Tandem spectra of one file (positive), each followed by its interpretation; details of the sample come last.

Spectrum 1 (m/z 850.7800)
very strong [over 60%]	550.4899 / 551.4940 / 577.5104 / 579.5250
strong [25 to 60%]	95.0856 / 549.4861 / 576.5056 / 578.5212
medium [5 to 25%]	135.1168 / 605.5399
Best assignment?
Best ion formula, uncertain: C53H102NO6+. The selected precursor is its M+2 isotope peak. tR 4197 s.

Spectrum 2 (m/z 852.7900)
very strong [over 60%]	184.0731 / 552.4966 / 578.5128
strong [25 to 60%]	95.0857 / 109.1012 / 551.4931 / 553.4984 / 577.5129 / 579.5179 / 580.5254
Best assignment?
Fragments with one fitting formula: 109.1012 C8H13+, 95.0857 C7H11+. No confident formula. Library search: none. tR 4199 s.

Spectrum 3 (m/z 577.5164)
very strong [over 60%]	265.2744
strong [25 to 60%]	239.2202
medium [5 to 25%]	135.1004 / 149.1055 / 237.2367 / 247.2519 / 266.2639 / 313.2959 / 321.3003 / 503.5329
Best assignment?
Best ion formula, uncertain: C37H69O4+. This scan alone may not settle the call. tR 4201 s.

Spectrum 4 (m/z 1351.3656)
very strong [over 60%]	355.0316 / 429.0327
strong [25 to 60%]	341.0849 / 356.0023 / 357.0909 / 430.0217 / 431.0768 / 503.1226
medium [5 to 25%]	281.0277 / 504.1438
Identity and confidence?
Likely siloxane background ion. This scan alone may not settle the call. Estimated probability 0.93. tR 4205 s.

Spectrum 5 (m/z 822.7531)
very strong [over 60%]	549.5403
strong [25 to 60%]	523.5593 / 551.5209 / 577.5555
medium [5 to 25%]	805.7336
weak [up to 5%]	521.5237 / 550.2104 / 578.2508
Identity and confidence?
Composition C51H100NO6+; not identified further. This scan alone may not settle the call. tR 4207 s.

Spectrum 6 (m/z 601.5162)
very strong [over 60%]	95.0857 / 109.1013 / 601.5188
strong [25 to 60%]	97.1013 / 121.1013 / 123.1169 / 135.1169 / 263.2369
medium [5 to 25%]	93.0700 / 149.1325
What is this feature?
Ion C39H69O4+, likely [M+H-H2O]+ of C39H70O5; structure open. Estimated probability 0.85. tR 4227 s.
Peak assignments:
- 93.0700: C7H9+
- 95.0857: C7H11+
- 97.1013: C7H13+
- 109.1013: C8H13+
- 121.1013: C9H13+
- 123.1169: C9H15+
- 135.1169: C10H15+
- 149.1325: C11H17+
- 263.2369: C18H31O+
- 601.5188: precursor

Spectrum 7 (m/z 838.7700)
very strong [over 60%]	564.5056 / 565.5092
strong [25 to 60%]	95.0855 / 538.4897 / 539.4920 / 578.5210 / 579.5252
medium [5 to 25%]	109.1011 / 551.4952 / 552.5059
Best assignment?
Fragments with one fitting formula: 109.1011 C8H13+, 95.0855 C7H11+. No confident formula. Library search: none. tR 4235 s.

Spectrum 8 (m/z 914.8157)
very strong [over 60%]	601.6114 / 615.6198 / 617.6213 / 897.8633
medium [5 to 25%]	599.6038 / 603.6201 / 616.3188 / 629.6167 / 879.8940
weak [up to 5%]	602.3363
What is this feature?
Best ion formula, uncertain: C58H108NO6+. This scan alone may not settle the call. tR 4237 s.

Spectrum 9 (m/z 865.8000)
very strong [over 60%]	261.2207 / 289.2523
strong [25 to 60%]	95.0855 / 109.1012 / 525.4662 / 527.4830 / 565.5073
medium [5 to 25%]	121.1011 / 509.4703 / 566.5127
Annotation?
Fragments with one fitting formula: 121.1011 C9H13+, 109.1012 C8H13+, 95.0855 C7H11+. No confident formula. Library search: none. tR 4237 s.

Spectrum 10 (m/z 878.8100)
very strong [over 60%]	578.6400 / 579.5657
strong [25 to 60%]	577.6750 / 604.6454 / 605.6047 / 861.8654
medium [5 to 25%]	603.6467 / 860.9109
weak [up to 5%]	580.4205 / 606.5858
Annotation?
Best ion formula, uncertain: C55H106NO6+. The selected precursor is its M+2 isotope peak. tR 4243 s.

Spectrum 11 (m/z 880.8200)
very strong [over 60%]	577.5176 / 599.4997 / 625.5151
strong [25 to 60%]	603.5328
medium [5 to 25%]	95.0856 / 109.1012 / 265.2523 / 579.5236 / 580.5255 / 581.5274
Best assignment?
Fragments with one fitting formula: 109.1012 C8H13+, 95.0856 C7H11+. No confident formula. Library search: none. tR 4247 s.

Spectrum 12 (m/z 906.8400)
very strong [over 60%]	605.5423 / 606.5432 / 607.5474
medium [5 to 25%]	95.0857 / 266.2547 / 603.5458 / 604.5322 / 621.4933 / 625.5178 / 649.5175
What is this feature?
Best ion formula, uncertain: C57H110NO6+. The selected precursor is its M+2 isotope peak. tR 4249 s.

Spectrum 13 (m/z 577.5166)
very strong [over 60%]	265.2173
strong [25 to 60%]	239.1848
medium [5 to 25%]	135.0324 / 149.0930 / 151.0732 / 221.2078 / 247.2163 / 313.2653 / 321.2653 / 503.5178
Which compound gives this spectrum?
Composition C37H69O4+; not identified further. This scan alone may not settle the call. tR 4260 s.

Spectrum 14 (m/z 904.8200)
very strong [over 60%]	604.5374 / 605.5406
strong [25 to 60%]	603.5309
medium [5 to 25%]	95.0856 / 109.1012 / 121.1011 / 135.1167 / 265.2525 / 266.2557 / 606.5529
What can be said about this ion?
Best ion formula, uncertain: C57H108NO6+. The selected precursor is its M+2 isotope peak. Estimated probability 0.89. tR 4261 s.

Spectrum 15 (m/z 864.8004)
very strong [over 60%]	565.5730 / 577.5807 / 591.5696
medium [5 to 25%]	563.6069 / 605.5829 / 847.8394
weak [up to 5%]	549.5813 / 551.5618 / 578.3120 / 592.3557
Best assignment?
Best ion formula, uncertain: C54H106NO6+. Estimated probability 0.79. tR 4269 s.
Peak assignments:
- 591.5696: C39H75O3+

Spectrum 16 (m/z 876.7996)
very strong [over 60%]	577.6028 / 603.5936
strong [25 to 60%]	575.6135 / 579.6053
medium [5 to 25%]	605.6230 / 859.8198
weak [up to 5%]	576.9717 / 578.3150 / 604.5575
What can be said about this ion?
Composition C55H106NO6+; not identified further. This scan alone may not settle the call. tR 4271 s.

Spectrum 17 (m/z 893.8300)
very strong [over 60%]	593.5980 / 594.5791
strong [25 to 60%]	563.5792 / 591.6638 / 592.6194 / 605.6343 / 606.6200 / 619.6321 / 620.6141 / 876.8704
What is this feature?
Best ion formula, uncertain: C55H109N2O6+. This ion alone may not settle the call. tR 4279 s.

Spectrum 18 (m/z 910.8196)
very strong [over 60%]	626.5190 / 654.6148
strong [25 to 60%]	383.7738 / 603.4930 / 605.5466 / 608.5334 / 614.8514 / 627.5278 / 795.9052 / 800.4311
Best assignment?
Best ion formula, uncertain: C59H108NO5+. This scan alone may not settle the call. tR 4280 s.

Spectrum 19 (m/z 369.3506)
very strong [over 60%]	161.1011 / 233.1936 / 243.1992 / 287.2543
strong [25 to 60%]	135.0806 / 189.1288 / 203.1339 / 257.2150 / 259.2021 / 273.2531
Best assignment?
Composition C27H45+; not identified further. This scan alone may not settle the call. Some main peaks are unassigned, so the spectrum may be mixed. tR 4291 s.

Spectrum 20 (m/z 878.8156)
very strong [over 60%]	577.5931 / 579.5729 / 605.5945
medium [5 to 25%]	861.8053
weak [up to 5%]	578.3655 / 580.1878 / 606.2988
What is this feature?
Best ion formula, uncertain: C55H108NO6+. tR 4307 s.
Peak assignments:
- 577.5931: C39H77O2+
- 579.5729: C38H75O3+

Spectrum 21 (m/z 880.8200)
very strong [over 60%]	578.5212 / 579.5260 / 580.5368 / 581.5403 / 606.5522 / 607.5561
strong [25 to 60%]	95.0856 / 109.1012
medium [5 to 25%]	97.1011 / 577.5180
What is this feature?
Best ion formula, uncertain: C55H108NO6+. The selected precursor is its M+2 isotope peak. tR 4307 s.

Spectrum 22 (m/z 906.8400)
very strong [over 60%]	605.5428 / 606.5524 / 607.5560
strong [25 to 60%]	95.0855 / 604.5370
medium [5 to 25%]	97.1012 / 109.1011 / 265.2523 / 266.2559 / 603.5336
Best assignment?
Best ion formula, uncertain: C57H110NO6+. The selected precursor is its M+2 isotope peak. tR 4309 s.

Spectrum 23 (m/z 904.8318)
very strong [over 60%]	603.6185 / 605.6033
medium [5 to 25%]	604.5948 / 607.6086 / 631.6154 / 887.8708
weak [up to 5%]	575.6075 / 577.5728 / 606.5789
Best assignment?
Best ion formula, uncertain: C57H110NO6+. tR 4326 s.

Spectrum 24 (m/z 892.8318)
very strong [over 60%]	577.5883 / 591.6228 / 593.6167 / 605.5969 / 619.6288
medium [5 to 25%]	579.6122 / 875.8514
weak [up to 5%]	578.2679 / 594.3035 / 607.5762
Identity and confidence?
Composition C56H110NO6+; not identified further. This scan alone may not settle the call. tR 4326 s.

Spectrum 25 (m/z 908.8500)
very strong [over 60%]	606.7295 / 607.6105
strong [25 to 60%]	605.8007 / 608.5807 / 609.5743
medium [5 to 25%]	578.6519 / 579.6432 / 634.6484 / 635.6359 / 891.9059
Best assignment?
Best ion formula, uncertain: C57H112NO6+. The selected precursor is its M+2 isotope peak. tR 4334 s.

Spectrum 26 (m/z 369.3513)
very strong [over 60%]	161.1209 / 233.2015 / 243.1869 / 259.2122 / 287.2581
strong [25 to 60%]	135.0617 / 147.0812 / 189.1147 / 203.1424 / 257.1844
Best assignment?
Composition C27H45+; not identified further. This scan alone may not settle the call. Some main peaks are unassigned, so the spectrum may be mixed. tR 4370 s.

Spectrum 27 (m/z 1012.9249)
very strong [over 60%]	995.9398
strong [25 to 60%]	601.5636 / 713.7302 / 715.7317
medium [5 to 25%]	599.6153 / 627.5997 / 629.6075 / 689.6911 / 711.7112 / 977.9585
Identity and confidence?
Best ion formula, uncertain: C65H122NO6+. tR 4387 s.

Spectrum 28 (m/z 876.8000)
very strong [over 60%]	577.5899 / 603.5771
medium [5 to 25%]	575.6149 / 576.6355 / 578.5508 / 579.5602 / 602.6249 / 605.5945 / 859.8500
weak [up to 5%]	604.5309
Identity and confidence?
Ion C55H106NO6+, likely [M+NH4]+ of C55H102O6; structure open. This scan alone may not settle the call. Estimated probability 0.93. tR 4395 s.
Peak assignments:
- 575.6149: C40H79O+
- 577.5899: C39H77O2+
- 578.5508: C37H72NO3+
- 602.6249: C41H80NO+

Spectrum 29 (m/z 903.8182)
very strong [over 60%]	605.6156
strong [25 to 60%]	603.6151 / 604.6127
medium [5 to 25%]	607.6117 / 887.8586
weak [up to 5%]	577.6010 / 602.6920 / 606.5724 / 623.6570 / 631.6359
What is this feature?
Best ion formula, uncertain: C57H108NO6+. The selected precursor is its M+1 isotope peak. tR 4397 s.

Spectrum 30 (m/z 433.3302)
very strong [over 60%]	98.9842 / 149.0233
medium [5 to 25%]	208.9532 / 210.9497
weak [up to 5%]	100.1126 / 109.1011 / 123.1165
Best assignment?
Best ion formula, uncertain: C27H45O4+. Some main peaks are unassigned, so the spectrum may be mixed. tR 4412 s.

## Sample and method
Organism or sample type: Mus musculus
Instrument: LTQ Orbitrap Velos
Sample: method: lipidomics LC-MS/MS positive mode, LTQ Orbitrap Velos; material: lung; time: 2 days
Data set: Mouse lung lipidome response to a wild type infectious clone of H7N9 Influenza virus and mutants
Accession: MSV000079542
